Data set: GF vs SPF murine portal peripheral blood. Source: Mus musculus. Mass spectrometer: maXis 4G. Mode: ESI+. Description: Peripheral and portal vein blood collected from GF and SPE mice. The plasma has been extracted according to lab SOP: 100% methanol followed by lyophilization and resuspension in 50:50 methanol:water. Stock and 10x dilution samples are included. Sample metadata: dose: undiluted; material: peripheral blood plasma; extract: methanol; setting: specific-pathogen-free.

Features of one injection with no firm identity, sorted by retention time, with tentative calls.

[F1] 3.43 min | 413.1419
120.0689(74)
136.0623(369) (C5H6N5+ protonated adenine)
137.0637(139)
149.0630(55)
157.0171(47)
161.9600(49)
162.0446(148)
163.0415(53)
179.9766(73)
219.0229(50)
281.1008(999) (C10H13N6O4+)
282.0941(86) (C8H16N3O8+)
316.1436(54)
321.0044(59)
Assignment: [M+H]+ of C15H20N6O8, probably N6-Threonylcarbamoyladenosine, CC(O)C(NC(=O)Nc1ncnc2c1ncn2C1OC(CO)C(O)C1O)C(=O)O.
Candidates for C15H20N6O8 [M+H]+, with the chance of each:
  N6-Threonylcarbamoyladenosine, CC(O)C(NC(=O)Nc1ncnc2c1ncn2C1OC(CO)C(O)C1O)C(=O)O (0.79)
  CC(O)C(NC(=O)Nc1ncnc2c1ncn2C1(CO)OCC(O)C1O)C(=O)O (0.06)
  CC(O)C(NC(=O)Nc1ncnc2c1ncn2C1(O)COC(CO)C1O)C(=O)O (0.03)
  none of these (0.12)

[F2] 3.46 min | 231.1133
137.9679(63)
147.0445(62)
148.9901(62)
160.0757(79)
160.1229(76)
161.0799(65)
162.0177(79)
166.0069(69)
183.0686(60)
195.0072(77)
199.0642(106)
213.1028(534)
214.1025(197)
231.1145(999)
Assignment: Ion C13H15N2O2+, likely [M+H]+ of C13H14N2O2; structure open.

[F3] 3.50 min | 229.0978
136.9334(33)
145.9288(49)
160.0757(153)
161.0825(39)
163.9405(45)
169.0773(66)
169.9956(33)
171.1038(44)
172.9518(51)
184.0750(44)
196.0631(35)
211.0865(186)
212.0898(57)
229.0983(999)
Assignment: Neutral losses: C2H4O2 to 169.0773.

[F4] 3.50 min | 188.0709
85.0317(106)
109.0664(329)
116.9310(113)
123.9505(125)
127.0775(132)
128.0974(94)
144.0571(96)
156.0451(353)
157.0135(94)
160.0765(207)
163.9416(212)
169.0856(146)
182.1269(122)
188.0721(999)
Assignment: Ion formula probably C11H10NO2+.

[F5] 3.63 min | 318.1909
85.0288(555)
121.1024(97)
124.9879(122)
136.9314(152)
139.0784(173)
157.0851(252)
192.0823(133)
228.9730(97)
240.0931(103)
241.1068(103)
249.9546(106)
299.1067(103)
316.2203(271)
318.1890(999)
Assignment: Fragments with one fitting formula: 121.1024 C9H13+, 85.0288 C4H5O2+.

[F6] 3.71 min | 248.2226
88.0769(127) (C4H10NO+)
106.0871(999) (C4H12NO2+)
107.0902(31)
229.0592(22)
248.2234(508) (precursor)
Assignment: Ion C13H30NO3+, likely [M+H]+ of C13H29NO3; structure open. This scan alone may not settle the call.

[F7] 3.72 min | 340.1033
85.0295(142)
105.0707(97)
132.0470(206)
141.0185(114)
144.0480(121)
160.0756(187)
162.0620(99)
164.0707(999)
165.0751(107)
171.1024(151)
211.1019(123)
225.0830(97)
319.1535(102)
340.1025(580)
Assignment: Fragments with one fitting formula: 171.1024 C9H15O3+, 105.0707 C8H9+, 85.0295 C4H5O2+.

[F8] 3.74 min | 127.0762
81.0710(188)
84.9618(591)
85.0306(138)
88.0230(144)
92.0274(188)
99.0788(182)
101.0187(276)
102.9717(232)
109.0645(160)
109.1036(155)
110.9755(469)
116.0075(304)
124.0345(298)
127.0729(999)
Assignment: Neutral losses: C3H6 to 85.0306, CH2O2 to 81.0710. Fragments with one fitting formula: 81.0710 C6H9+.

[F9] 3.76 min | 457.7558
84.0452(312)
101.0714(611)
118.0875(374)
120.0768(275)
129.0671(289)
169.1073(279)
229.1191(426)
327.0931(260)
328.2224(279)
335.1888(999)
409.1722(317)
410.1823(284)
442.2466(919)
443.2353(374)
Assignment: Fragments with one fitting formula: 118.0875 C5H12NO2+, 101.0714 C4H9N2O+, 84.0452 C4H6NO+.

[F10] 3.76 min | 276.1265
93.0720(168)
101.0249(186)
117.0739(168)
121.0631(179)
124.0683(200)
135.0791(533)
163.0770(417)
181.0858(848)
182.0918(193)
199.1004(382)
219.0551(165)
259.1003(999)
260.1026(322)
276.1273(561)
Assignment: Ion formula C12H22NO4S+; adduct and structure open. This scan alone may not settle the call.

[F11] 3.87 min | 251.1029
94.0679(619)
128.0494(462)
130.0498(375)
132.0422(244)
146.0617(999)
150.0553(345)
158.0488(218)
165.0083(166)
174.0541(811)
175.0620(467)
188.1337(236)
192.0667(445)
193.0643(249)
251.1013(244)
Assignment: [M+H]+ of C12H14N2O4; a weak lead is 2-acetamido-4-(2-aminophenyl)-4-oxobutanoic acid, CC(=O)NC(CC(=O)c1ccccc1N)C(=O)O or something close to it.

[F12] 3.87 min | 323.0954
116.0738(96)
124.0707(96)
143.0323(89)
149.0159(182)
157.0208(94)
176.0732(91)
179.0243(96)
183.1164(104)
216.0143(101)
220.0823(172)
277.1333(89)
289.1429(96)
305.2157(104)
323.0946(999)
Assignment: Neutral losses: C6H12O6 to 143.0323.

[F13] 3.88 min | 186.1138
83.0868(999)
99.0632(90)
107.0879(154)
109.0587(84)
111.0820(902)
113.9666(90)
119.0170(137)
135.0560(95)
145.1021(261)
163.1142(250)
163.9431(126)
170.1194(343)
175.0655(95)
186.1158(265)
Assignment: Neutral losses: C2H5NO2 to 111.0820.

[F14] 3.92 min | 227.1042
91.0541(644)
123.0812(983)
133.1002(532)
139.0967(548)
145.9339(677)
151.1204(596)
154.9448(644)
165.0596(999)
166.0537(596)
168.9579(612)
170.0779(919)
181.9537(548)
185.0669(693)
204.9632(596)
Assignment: Fragments with one fitting formula: 123.0812 C8H11O+, 91.0541 C7H7+.

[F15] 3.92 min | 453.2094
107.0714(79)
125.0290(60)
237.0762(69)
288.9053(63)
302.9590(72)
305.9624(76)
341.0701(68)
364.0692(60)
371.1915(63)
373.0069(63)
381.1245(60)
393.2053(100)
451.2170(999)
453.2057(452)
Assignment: Ion formula C18H38KO10+; adduct and structure open. Another ion of the same compound would help confirm this. Much of the strong signal is not assigned to this ion.

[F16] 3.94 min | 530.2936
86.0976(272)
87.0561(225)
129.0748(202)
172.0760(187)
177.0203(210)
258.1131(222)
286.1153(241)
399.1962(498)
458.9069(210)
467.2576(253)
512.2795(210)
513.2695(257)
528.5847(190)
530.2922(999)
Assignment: Neutral losses: NH3 to 513.2695. Fragments with one fitting formula: 87.0561 C3H7N2O+, 86.0976 C5H12N+.

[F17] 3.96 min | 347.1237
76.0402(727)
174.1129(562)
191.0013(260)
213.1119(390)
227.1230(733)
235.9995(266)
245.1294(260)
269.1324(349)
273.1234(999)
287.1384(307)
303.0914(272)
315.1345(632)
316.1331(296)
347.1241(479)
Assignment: Ion formula probably C17H19N2O6+. This scan alone may not settle the call.

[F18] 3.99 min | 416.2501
86.0957(429)
89.0594(186) (C4H9O2+)
127.0498(483)
172.0722(722) (C6H10N3O3+)
240.1352(557) (C11H18N3O3+)
245.1878(941) (C12H25N2O3+)
249.0436(169)
257.1631(604) (C11H21N4O3+)
285.1560(999) (C12H21N4O4+)
335.0930(250)
353.2200(182) (C17H29N4O4+)
398.2346(260)
399.2138(391)
416.2486(246) (precursor)
Assignment: Ion formula probably C18H34N5O6+.

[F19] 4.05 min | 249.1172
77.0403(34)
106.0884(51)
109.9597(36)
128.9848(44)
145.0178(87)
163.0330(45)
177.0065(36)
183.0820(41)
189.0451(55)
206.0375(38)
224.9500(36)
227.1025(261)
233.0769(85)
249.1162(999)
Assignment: No annotation.

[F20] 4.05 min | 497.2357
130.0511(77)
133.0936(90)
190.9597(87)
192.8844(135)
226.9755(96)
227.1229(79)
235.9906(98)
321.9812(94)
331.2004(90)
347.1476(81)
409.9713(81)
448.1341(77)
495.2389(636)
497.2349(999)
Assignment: Fragments with one fitting formula: 130.0511 C5H8NO3+.

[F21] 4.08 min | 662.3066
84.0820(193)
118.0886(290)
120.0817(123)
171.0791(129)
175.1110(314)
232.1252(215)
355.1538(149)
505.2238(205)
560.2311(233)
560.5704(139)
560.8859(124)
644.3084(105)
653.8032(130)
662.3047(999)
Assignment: Fragments with one fitting formula: 120.0817 C8H10N+, 84.0820 C5H10N+.

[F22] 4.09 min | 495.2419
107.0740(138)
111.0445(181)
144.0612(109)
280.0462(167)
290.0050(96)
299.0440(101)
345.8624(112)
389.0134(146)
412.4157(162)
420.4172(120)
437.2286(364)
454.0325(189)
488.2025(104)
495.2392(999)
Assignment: Fragments with one fitting formula: 111.0445 C6H7O2+.

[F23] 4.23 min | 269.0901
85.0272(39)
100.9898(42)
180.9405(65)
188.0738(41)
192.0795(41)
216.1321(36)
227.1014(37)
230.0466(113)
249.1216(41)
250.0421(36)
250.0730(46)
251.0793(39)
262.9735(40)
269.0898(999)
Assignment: Ion formula C13H14N2NaO3+; adduct and structure open. Another ion of the same compound would help confirm this.

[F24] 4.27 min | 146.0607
83.0171(14)
84.9609(13)
91.0556(63) (C7H7+)
101.0440(12)
117.0585(31)
118.0657(607) (C8H8N+)
119.0691(26)
121.9662(108)
122.0220(16)
123.9644(48)
124.0126(15)
127.0426(16)
131.9628(20)
146.0609(999) (precursor)
Assignment: Ion formula probably C9H8NO+. This scan alone may not settle the call.

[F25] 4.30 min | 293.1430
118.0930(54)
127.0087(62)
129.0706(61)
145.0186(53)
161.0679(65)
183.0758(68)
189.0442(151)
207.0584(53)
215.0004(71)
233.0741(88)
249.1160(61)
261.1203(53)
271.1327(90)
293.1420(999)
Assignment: Fragments with one fitting formula: 129.0706 C10H9+.

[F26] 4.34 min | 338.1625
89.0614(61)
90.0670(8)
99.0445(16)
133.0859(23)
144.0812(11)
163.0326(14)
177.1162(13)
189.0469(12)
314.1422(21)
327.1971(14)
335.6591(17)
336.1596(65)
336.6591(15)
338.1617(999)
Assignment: Fragments with one fitting formula: 144.0812 C10H10N+, 99.0445 C5H7O2+.

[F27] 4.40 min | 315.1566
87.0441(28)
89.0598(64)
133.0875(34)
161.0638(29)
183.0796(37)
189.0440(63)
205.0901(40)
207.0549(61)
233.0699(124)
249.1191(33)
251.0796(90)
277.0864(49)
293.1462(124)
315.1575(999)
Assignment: Fragments with one fitting formula: 89.0598 C4H9O2+, 87.0441 C4H7O2+.

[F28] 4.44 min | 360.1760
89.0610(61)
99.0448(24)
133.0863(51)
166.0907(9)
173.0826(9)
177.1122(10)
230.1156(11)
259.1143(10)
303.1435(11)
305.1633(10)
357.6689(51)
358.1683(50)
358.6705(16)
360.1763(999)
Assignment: Fragments with one fitting formula: 99.0448 C5H7O2+.

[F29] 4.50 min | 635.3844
87.0460(65)
89.0608(684) (C4H9O2+)
107.0724(83)
131.0734(68)
133.0870(999) (C6H13O3+)
134.0901(61)
175.0965(115) (C8H15O4+)
177.1119(539)
219.1226(69)
221.1409(192)
265.1679(145)
309.1988(50)
547.3431(54)
635.3828(490) (precursor)
Assignment: [M+H]+ of C28H58O15, probably HO-PEG14-OH, OCCOCCOCCOCCOCCOCCOCCOCCOCCOCCOCCOCCOCCOCCO. Likely class: Organooxygen compounds. This scan alone may not settle the call.
Candidates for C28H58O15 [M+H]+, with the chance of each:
  HO-PEG14-OH, OCCOCCOCCOCCOCCOCCOCCOCCOCCOCCOCCOCCOCCOCCO (0.78)
  none of these (0.22)
